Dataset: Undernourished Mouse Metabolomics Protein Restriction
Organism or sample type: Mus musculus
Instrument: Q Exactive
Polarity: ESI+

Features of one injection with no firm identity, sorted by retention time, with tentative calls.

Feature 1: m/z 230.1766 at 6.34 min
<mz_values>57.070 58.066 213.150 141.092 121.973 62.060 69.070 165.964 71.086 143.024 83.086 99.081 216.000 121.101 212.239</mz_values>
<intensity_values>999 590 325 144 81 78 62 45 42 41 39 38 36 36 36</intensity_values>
The ion is C12H24NO3+. A better scan would help confirm this. (p = 0.93).
Annotated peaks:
- 213.150 C12H21O3+ (loss of NH3)
- 141.092 C8H13O2+ (loss of C4H11NO)
- 71.086 C5H11+ (loss of C7H13NO3)
- 69.070 C5H9+ (loss of C7H15NO3)
- 62.060 C2H8NO+ (loss of C10H16O2)
- 58.066 C3H8N+ (loss of C9H16O3)
- 57.070 C4H9+ (loss of C8H15NO3)

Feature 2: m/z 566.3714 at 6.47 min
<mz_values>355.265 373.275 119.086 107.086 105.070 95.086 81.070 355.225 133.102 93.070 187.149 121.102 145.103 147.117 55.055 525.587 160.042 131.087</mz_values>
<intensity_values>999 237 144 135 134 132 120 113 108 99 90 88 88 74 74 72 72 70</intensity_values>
Ion C31H52NO8+, likely [M+NH4]+ of C31H48O8; structure open. (p = 0.74).
Annotated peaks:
- 373.275 C24H37O3+ (loss of C7H15NO5)
- 355.265 C24H35O2+
- 187.149 C14H19+
- 147.117 C11H15+
- 145.103 C11H13+
- 133.102 C10H13+
- 131.087 C10H11+
- 121.102 C9H13+
- 119.086 C9H11+
- 107.086 C8H11+
- 105.070 C8H9+
- 95.086 C7H11+
- 93.070 C7H9+
- 81.070 C6H9+
- 55.055 C4H7+

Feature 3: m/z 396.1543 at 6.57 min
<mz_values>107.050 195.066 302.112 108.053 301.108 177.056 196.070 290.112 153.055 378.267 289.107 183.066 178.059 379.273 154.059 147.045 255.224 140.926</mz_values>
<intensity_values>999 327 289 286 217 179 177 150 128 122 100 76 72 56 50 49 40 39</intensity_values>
Ion formula probably C23H23O6+. The selected precursor is its M+1 isotope peak. (p = 0.69)

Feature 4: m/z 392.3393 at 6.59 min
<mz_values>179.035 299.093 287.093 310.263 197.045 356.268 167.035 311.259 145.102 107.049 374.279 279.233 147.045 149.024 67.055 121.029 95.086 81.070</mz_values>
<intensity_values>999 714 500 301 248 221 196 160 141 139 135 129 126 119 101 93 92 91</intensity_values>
By mass alone: 145.102 C11H13+. No confident formula. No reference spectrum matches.

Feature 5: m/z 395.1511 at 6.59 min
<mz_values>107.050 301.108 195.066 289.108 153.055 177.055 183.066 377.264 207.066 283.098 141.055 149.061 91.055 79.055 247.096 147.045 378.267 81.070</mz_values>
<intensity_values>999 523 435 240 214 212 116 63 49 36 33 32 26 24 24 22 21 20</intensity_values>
[M+H]+ of C23H22O6; best candidate, uncertain: COc1cc(O)c(Cc2ccccc2O)c(O)c1C(=O)CCc1ccc(O)cc1. (p = 0.60).
Annotated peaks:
- 301.108 C17H17O5+ (loss of C6H6O)
- 289.108 C16H17O5+ (loss of C7H6O)
- 207.066 C11H11O4+ (loss of C12H12O2)
- 195.066 C10H11O4+
- 183.066 C9H11O4+
- 177.055 C10H9O3+
- 153.055 C8H9O3+
- 107.050 C7H7O+
Ranked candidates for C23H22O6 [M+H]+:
- COc1cc(O)c(Cc2ccccc2O)c(O)c1C(=O)CCc1ccc(O)cc1 (0.60)
- none of these (0.40)

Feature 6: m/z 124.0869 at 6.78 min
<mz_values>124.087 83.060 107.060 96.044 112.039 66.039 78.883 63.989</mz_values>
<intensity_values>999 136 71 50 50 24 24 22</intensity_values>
The ion is C6H10N3+. A better scan would help confirm this. (p = 0.98).
Annotated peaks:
- 124.087 C6H10N3+ (precursor)
- 107.060 C6H7N2+ (loss of NH3)
- 83.060 C4H7N2+ (loss of C2H3N)

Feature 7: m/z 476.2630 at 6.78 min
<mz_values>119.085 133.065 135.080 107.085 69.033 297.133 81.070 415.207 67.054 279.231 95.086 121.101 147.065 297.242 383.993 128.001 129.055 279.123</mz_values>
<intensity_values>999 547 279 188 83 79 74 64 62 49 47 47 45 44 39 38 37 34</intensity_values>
Ion formula probably C26H38NO7+. A better scan would help confirm this. (p = 0.74).
Annotated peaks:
- 297.242 C18H33O3+ (loss of C8H5NO4)
- 297.133 C15H21O6+ (loss of C11H17NO)
- 279.231 C18H31O2+ (loss of C8H7NO5)
- 147.065 C6H11O4+
- 135.080 C9H11O+
- 133.065 C9H9O+
- 121.101 C9H13+
- 119.085 C9H11+
- 107.085 C8H11+
- 95.086 C7H11+
- 81.070 C6H9+
- 69.033 C4H5O+
- 67.054 C5H7+

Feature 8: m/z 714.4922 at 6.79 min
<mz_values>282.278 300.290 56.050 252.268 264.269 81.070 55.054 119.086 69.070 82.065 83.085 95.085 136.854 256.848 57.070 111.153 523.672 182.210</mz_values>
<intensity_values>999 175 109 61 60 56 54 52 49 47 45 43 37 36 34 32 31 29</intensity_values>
By mass alone: 56.050 C3H6N+, 55.054 C4H7+. Ranked ion formulas (unconfirmed): C49H64NO3+ (76% of fragment height). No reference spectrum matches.

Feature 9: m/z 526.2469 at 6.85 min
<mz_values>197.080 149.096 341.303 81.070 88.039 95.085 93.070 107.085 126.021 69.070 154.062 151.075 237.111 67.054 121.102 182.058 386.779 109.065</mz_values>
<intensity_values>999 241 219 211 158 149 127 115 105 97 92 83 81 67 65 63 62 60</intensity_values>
Ion formula probably C26H40NO8S+. (p = 0.59).
Annotated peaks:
- 237.111 C13H17O4+
- 197.080 C10H13O4+
- 151.075 C9H11O2+
- 149.096 C10H13O+
- 126.021 C2H8NO3S+
- 121.102 C9H13+
- 109.065 C7H9O+
- 107.085 C8H11+
- 95.085 C7H11+
- 93.070 C7H9+
- 88.039 C3H6NO2+
- 81.070 C6H9+
- 69.070 C5H9+
- 67.054 C5H7+
Ranked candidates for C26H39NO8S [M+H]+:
- COc1c(O)c(C)c(CC=C(C)CCC=C(C)CCC=C(C)C(=O)NCCS(=O)(=O)O)c(O)c1OC (in silico) (0.20)
- none of these (0.80)

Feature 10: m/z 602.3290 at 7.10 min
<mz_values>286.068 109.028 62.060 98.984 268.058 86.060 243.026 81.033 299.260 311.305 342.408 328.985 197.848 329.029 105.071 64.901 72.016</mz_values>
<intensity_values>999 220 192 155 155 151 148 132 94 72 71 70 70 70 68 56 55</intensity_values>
Ion formula probably C30H49N3NaO6S+. This ion alone may not settle the call. (p = 0.69).
Annotated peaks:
- 311.305 C19H39N2O+
- 299.260 C18H35O3+
- 105.071 C8H9+
- 86.060 C4H8NO+
- 81.033 C5H5O+
- 62.060 C2H8NO+

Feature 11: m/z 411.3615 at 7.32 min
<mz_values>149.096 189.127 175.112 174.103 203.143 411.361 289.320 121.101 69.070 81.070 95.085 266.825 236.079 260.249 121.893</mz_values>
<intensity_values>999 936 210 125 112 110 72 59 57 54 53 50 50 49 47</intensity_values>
The ion is C29H47O+. (p = 0.99).
Annotated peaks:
- 411.361 C29H47O+ (precursor)
- 203.143 C14H19O+
- 189.127 C13H17O+
- 175.112 C12H15O+
- 149.096 C10H13O+
- 121.101 C9H13+
- 95.085 C7H11+
- 81.070 C6H9+
- 69.070 C5H9+

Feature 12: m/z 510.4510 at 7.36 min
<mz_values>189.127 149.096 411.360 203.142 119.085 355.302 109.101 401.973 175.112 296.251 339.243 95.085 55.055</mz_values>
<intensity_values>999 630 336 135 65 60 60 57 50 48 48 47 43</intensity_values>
Ranked ion formulas (unconfirmed): C31H60NO4+ (85% of fragment height). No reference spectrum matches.

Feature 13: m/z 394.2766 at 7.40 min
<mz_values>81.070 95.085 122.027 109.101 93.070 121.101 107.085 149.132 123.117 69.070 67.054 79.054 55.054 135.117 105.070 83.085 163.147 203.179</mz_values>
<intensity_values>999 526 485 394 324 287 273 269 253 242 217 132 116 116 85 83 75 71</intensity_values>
[M+H]+ of C23H39NO2S; best candidate, uncertain: S-geranylgeranyl-cysteine, CC(C)=CCCC(C)=CCCC(C)=CCCC(C)=CCSCC(N)C(=O)O. Class: Prenol lipids. A better scan would help confirm this. (p = 0.51).
Annotated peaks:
- 203.179 C15H23+ (loss of C8H17NO2S)
- 149.132 C11H17+
- 135.117 C10H15+
- 123.117 C9H15+
- 122.027 C3H8NO2S+
- 121.101 C9H13+
- 109.101 C8H13+
- 107.085 C8H11+
- 105.070 C8H9+
- 95.085 C7H11+
- 93.070 C7H9+
- 83.085 C6H11+
- 81.070 C6H9+
- 79.054 C6H7+
- 69.070 C5H9+
- 67.054 C5H7+
- 55.054 C4H7+
Ranked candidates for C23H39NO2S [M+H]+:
- S-geranylgeranyl-cysteine, CC(C)=CCCC(C)=CCCC(C)=CCCC(C)=CCSCC(N)C(=O)O (0.51)
- CC(C)=CCCC(C)=CCC(C=C(C)CCC=C(C)C)SCC(N)C(=O)O (0.05)
- CC(C)=CCCC(C)=CCCC(C)=CCCC(C)=CCNC(CS)C(=O)O (0.05)
- CC(C)=CCCC(C)=CCCC(C)=CCCC(C)=CCOC(=O)C(N)CS (0.03)
- none of these (0.36)

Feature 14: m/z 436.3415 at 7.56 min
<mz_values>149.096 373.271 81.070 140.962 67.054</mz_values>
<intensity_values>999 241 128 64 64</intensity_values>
The ion is C26H46NO4+. A better scan would help confirm this. (p = 0.90).
Annotated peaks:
- 149.096 C10H13O+
- 81.070 C6H9+
- 67.054 C5H7+

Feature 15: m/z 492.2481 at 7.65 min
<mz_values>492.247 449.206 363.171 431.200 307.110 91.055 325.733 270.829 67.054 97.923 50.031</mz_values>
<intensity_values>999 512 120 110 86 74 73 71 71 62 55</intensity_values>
Ion formula probably C21H44KNO7P+. This ion alone may not settle the call. (p = 0.52).
Annotated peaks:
- 492.247 C21H44KNO7P+ (precursor)
- 449.206 C19H39KO7P+ (loss of C2H5N)
- 431.200 C19H37KO6P+ (loss of C2H7NO)
- 363.171 C15H33KO5P+ (loss of C6H11NO2)
- 307.110 C11H25KO5P+ (loss of C10H19NO2)
- 91.055 C7H7+
- 67.054 C5H7+

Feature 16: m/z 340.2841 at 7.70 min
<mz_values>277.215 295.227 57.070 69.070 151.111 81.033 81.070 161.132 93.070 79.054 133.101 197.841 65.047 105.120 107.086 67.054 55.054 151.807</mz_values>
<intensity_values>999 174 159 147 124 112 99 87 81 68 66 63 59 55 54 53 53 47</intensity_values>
Ion C20H38NO3+, likely [M+NH4]+ of C20H34O3; structure open. (p = 0.87).
Annotated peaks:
- 295.227 C18H31O3+ (loss of C2H7N)
- 277.215 C18H29O2+ (loss of C2H9NO)
- 161.132 C12H17+ (loss of C8H21NO3)
- 151.111 C10H15O+ (loss of C10H23NO2)
- 133.101 C10H13+
- 107.086 C8H11+
- 93.070 C7H9+
- 81.070 C6H9+
- 81.033 C5H5O+
- 79.054 C6H7+
- 69.070 C5H9+
- 67.054 C5H7+
- 57.070 C4H9+
- 55.054 C4H7+
Ranked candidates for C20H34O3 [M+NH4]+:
- ethyl 9-(5-pentylfuran-2-yl)nonanoate, CCCCCc1ccc(CCCCCCCCC(=O)OCC)o1 (0.30)
- 11-(5-pentylfuran-2-yl)undecanoic acid, CCCCCc1ccc(CCCCCCCCCCC(=O)O)o1 (0.04)
- none of these (0.66)

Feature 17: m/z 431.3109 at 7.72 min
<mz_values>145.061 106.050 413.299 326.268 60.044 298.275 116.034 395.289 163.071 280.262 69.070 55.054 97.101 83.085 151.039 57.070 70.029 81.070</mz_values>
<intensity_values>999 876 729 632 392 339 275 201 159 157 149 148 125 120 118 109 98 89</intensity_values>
Ion formula probably C22H43N2O6+. A better scan would help confirm this. (p = 0.73).
Annotated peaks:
- 413.299 C22H41N2O5+ (loss of H2O)
- 395.289 C22H39N2O4+ (loss of 2 H2O)
- 326.268 C19H36NO3+ (loss of C3H7NO3)
- 298.275 C18H36NO2+ (loss of C4H7NO4)
- 163.071 C5H11N2O4+
- 151.039 C8H7O3+
- 145.061 C5H9N2O3+
- 116.034 C4H6NO3+
- 106.050 C3H8NO3+
- 97.101 C7H13+
- 83.085 C6H11+
- 81.070 C6H9+
- 70.029 C3H4NO+
- 69.070 C5H9+
- 60.044 C2H6NO+
- 57.070 C4H9+
- 55.054 C4H7+

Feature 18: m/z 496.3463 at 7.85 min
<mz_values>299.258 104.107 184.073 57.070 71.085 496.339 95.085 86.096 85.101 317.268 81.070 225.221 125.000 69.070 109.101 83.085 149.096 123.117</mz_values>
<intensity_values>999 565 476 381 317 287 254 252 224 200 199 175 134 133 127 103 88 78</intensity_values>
Ion formula probably C24H51NO7P+. A better scan would help confirm this. (p = 0.89).
Annotated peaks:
- 496.339 C24H51NO7P+ (precursor)
- 317.268 C18H37O4+ (loss of C6H14NO3P)
- 299.258 C18H35O3+ (loss of C6H16NO4P)
- 225.221 C15H29O+
- 184.073 C5H15NO4P+
- 149.096 C10H13O+
- 125.000 C2H6O4P+
- 123.117 C9H15+
- 109.101 C8H13+
- 104.107 C5H14NO+
- 95.085 C7H11+
- 86.096 C5H12N+
- 85.101 C6H13+
- 83.085 C6H11+
- 81.070 C6H9+
- 71.085 C5H11+
- 69.070 C5H9+
- 57.070 C4H9+

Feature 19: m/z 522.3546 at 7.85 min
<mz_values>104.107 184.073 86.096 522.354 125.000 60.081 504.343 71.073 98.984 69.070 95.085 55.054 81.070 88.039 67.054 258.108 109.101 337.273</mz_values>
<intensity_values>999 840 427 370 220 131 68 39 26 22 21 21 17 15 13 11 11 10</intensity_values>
The ion is C26H53NO7P+. Class: Glycerophospholipids. A better scan would help confirm this. (p = 0.97).
Annotated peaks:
- 522.354 C26H53NO7P+ (precursor)
- 504.343 C26H51NO6P+ (loss of H2O)
- 184.073 C5H15NO4P+
- 125.000 C2H6O4P+
- 104.107 C5H14NO+
- 86.096 C5H12N+
- 60.081 C3H10N+

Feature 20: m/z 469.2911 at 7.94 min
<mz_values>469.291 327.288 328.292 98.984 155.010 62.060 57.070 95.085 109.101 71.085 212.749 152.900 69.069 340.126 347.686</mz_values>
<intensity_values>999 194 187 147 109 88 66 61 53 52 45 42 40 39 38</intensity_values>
Likely the lipid LPG O-16:1 (C22H45O8P, [M+H]+). A better scan would help confirm this. (p = 0.83).
Annotated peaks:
- 469.291 C22H46O8P+ (precursor)
- 327.288 C20H39O3+ (loss of C2H7O5P)
- 155.010 C3H8O5P+
- 109.101 C8H13+
- 98.984 H4O4P+
- 95.085 C7H11+
- 71.085 C5H11+
- 69.069 C5H9+
- 57.070 C4H9+

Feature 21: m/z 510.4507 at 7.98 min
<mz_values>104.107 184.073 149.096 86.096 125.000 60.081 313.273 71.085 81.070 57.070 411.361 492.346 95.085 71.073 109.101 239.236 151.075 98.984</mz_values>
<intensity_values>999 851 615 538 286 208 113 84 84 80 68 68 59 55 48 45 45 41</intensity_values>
By mass alone: 104.107 C5H14NO+, 86.096 C5H12N+, 71.085 C5H11+, 60.081 C3H10N+, 57.070 C4H9+. Often a marker: 104.107 (choline); isomers are possible. No confident formula. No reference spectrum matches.

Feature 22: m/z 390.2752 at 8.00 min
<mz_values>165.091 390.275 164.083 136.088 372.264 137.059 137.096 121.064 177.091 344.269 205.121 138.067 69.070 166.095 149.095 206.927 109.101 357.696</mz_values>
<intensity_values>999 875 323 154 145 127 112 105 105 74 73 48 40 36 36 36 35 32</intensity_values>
Ion formula probably C24H37O4+. The selected precursor is its M+1 isotope peak. (p = 0.76)

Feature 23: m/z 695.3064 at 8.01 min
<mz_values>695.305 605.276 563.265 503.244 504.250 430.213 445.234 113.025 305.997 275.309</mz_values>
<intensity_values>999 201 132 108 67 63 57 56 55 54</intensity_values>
Ion C39H43N4O8+, likely [M+H]+ of C39H42N4O8; structure open. (p = 0.80).
Annotated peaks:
- 695.305 C39H43N4O8+ (precursor)
- 605.276 C36H37N4O5+ (loss of C3H6O3)
- 430.213 C26H28N3O3+
- 113.025 C5H5O3+
Ranked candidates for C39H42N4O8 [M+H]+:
- C=Cc1c(C)c2cc3[nH]c(cc4nc(cc5nc(cc1[nH]2)C(C)=C5CCC(=O)OC1OC(CO)C(O)C1O)C(CCC(=O)O)=C4C)c(C)c3C=C (0.44)
- C=Cc1c(C)c2cc3nc(cc4nc(cc5c(C=C)c(C)c(cc1[nH]2)n5C1OC(CO)C(O)C1O)C(C)=C4CCC(=O)O)C(CCC(=O)O)=C3C (in silico) (0.03)
- none of these (0.53)

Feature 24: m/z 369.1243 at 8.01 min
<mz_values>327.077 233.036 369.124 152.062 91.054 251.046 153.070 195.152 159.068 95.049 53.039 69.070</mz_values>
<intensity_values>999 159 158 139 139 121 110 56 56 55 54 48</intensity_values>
Tentatively diphenyl (4-propan-2-ylphenyl) phosphate, CC(C)c1ccc(OP(=O)(Oc2ccccc2)Oc2ccccc2)cc1 or a related isomer (C21H21O4P, [M+H]+). (p = 0.51).
Annotated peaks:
- 369.124 C21H22O4P+ (precursor)
- 327.077 C18H16O4P+ (loss of C3H6)
- 251.046 C12H12O4P+ (loss of C9H10)
- 233.036 C12H10O3P+ (loss of C9H12O)
- 95.049 C6H7O+
- 91.054 C7H7+
- 69.070 C5H9+
- 53.039 C4H5+
Ranked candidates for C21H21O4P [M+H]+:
- 2-Isopropylphenyl diphenyl phosphate, CC(C)c1ccccc1OP(=O)(Oc1ccccc1)Oc1ccccc1 (0.30)
- diphenyl (4-propan-2-ylphenyl) phosphate, CC(C)c1ccc(OP(=O)(Oc2ccccc2)Oc2ccccc2)cc1 (0.19)
- diphenyl (3-propan-2-ylphenyl) phosphate, CC(C)c1cccc(OP(=O)(Oc2ccccc2)Oc2ccccc2)c1 (0.03)
- none of these (0.48)

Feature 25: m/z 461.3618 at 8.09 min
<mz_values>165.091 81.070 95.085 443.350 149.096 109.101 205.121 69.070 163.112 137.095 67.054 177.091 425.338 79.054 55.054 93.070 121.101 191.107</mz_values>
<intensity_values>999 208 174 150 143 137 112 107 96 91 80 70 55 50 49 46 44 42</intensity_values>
The ion is C29H49O4+. A better scan would help confirm this. (p = 0.97).
Annotated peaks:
- 443.350 C29H47O3+ (loss of H2O)
- 205.121 C13H17O2+
- 191.107 C12H15O2+
- 177.091 C11H13O2+
- 165.091 C10H13O2+
- 163.112 C11H15O+
- 149.096 C10H13O+
- 137.095 C9H13O+
- 121.101 C9H13+
- 109.101 C8H13+
- 95.085 C7H11+
- 93.070 C7H9+
- 81.070 C6H9+
- 79.054 C6H7+
- 69.070 C5H9+
- 67.054 C5H7+
- 55.054 C4H7+
Ranked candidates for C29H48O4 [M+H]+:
- 13'-carboxy-alpha-tocopherol, Cc1c(C)c2c(c(C)c1O)CCC(C)(CCCC(C)CCCC(C)CCCC(C)C(=O)O)O2 (0.26)
- none of these (0.74)
